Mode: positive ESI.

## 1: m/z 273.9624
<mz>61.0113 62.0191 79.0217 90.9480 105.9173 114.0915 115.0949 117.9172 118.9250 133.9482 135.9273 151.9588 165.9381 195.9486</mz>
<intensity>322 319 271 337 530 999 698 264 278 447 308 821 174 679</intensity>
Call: Likely inorganic or metal-containing ion. Confidence 0.80. RT = 73 s

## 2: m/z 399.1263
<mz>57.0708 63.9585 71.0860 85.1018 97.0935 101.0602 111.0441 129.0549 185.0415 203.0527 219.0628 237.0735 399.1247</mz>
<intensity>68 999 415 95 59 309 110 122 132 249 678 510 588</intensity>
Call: Low-mass fragments fit 129.0549 C6H9O3+, 101.0602 C5H9O2+, 85.1018 C6H13+, 71.0860 C5H11+, 57.0708 C4H9+. RT = 70 s

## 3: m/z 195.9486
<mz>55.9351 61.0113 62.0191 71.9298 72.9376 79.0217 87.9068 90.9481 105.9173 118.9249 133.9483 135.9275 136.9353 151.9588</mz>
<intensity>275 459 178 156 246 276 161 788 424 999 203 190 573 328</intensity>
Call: Likely inorganic or metal-containing ion. Confidence 0.80. RT = 73 s

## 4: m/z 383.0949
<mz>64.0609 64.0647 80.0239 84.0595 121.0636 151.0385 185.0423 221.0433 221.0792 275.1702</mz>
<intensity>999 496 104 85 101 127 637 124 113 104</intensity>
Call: Low-mass fragments fit 80.0239 C3H2N3+. RT = 71 s

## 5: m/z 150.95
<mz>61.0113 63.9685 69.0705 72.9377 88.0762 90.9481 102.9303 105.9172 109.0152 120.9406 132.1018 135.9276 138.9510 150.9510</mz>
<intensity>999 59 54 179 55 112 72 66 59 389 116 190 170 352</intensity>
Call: Likely inorganic or metal-containing ion. Confidence 0.80. RT = 66 s

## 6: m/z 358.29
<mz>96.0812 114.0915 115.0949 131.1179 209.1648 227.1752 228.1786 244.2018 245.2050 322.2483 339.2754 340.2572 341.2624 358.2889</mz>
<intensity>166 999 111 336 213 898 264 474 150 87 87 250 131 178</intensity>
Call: Ion C18H37N4O3+, likely [M+H]+ of C18H36N4O3; structure open. What was isolated is the M+1 isotope of that ion. Confidence 0.88. RT = 67 s

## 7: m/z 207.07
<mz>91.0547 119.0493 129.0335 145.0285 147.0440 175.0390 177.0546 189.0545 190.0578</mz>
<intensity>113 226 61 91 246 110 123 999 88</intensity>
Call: Likely calcium adduct ion: CaC7H18NOCl+. Confidence 0.62. RT = 62 s

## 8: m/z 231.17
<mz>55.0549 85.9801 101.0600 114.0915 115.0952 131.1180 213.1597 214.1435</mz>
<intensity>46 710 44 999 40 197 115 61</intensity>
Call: Low-mass fragments fit 114.0915 C6H12NO+. RT = 61 s

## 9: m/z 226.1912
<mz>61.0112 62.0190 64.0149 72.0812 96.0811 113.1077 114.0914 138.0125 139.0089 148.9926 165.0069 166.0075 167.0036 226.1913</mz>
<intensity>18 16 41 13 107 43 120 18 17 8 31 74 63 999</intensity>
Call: Low-mass fragments fit 113.1077 C6H13N2+, 96.0811 C6H10N+, 72.0812 C4H10N+. RT = 64 s

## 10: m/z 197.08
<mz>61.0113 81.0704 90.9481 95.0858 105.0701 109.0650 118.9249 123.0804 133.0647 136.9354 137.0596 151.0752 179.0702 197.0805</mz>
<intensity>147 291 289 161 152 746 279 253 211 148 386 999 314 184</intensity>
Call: Low-mass fragments fit 109.0650 C7H9O+, 105.0701 C8H9+, 95.0858 C7H11+, 81.0704 C6H9+. RT = 70 s

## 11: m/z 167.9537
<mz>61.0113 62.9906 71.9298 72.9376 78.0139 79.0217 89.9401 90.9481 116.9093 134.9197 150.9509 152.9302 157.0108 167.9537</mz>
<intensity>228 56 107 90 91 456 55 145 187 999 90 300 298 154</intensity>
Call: Likely iron adduct ion: FeC2H8O3S+. Confidence 0.97. RT = 69 s

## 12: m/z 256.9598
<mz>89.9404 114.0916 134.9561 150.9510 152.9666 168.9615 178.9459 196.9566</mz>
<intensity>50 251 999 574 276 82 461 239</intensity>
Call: Likely inorganic or metal-containing ion. Confidence 0.80. RT = 58 s

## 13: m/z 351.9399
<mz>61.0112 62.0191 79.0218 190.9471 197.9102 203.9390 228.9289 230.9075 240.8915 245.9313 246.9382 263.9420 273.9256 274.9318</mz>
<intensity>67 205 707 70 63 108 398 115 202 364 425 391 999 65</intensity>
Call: Likely inorganic or metal-containing ion. Confidence 0.80. RT = 57 s

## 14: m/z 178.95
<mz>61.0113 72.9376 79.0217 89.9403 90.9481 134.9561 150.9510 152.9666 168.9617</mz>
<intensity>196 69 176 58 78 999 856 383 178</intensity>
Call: Likely inorganic or metal-containing ion. Confidence 0.80. RT = 64 s

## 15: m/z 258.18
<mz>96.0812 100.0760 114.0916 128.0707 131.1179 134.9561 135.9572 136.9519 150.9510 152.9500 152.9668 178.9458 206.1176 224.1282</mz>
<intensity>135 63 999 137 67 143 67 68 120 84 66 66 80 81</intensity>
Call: Low-mass fragments fit 114.0916 C6H12NO+, 100.0760 C5H10NO+, 96.0812 C6H10N+. RT = 57 s

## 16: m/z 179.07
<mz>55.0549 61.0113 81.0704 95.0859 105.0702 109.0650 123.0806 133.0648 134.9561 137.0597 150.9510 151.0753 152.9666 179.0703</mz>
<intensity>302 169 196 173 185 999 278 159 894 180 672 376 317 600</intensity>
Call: Low-mass fragments fit 109.0650 C7H9O+, 105.0702 C8H9+, 95.0859 C7H11+, 81.0704 C6H9+, 55.0549 C4H7+. RT = 69 s

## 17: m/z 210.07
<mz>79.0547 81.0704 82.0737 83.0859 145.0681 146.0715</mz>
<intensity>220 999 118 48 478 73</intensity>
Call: Tentative composition C8H17O2S2+. What was isolated is the M+1 isotope of that ion. Confidence 0.71. RT = 61 s

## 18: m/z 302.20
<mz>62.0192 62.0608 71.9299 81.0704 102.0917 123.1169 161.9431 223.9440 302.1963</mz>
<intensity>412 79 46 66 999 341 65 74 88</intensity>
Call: Low-mass fragments fit 102.0917 C5H12NO+, 81.0704 C6H9+, 62.0608 C2H8NO+. RT = 63 s

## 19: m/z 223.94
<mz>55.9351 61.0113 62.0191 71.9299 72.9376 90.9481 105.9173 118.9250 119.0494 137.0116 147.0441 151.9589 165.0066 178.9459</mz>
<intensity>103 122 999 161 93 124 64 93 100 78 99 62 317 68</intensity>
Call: Likely inorganic or metal-containing ion. Confidence 0.80. RT = 62 s

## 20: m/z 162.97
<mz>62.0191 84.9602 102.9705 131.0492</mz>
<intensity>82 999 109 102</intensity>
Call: Likely inorganic or metal-containing ion. Confidence 0.80. RT = 68 s

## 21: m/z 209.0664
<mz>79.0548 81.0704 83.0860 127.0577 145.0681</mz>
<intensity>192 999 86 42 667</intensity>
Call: No confident match or formula. RT = 59 s

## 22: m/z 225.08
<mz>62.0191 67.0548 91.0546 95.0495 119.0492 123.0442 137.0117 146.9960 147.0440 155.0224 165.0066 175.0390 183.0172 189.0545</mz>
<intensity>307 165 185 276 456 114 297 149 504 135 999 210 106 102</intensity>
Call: Low-mass fragments fit 95.0495 C6H7O+, 91.0546 C7H7+, 67.0548 C5H7+. RT = 67 s

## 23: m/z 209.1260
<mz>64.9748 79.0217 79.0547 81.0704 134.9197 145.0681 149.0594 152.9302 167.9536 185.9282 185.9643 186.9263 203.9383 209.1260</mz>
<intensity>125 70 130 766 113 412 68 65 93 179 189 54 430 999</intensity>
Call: Low-mass fragments fit 81.0704 C6H9+. RT = 65 s

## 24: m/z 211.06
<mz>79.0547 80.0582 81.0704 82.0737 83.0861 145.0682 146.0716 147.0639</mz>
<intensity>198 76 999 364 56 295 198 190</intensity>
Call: Low-mass fragments fit 146.0716 C8H8N3+, 83.0861 C6H11+, 81.0704 C6H9+, 79.0547 C6H7+. RT = 61 s

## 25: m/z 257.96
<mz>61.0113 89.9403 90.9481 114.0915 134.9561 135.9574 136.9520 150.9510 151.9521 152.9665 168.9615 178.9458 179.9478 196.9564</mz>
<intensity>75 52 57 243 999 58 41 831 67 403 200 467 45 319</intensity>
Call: Likely inorganic or metal-containing ion. Confidence 0.80. RT = 57 s

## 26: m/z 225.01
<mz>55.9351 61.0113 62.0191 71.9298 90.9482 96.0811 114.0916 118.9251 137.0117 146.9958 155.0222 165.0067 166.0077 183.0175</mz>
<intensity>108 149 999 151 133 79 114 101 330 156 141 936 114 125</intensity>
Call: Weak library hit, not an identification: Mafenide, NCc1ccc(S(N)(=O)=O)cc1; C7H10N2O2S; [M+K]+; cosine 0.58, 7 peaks. RT = 64 s

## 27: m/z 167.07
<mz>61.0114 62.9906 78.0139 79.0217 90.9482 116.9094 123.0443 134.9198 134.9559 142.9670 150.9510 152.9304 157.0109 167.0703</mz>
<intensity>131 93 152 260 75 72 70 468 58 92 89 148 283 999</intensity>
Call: Low-mass fragments fit 123.0443 C7H7O2+. RT = 59 s

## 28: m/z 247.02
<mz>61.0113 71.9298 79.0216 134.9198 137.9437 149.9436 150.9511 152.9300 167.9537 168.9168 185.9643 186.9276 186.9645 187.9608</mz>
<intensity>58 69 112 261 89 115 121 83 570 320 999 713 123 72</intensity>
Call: Likely inorganic or metal-containing ion. Confidence 0.80. RT = 60 s

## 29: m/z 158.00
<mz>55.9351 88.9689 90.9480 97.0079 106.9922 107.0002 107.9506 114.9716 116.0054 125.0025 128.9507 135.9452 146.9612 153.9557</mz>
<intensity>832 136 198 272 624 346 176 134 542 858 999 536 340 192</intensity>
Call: Likely inorganic or metal-containing ion. Confidence 0.80. RT = 72 s

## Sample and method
Organism or sample type: Euphorbiaceae
Instrument: Q-Exactive Plus
Preparation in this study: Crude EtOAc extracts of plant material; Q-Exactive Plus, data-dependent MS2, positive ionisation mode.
Sample: setting: New Caledonia; material: plant crude extract; extract: ethyl acetate; method: Q-Exactive Plus, ddMS2, positive mode
Study: New Caledonian Euphorbiaceae part1
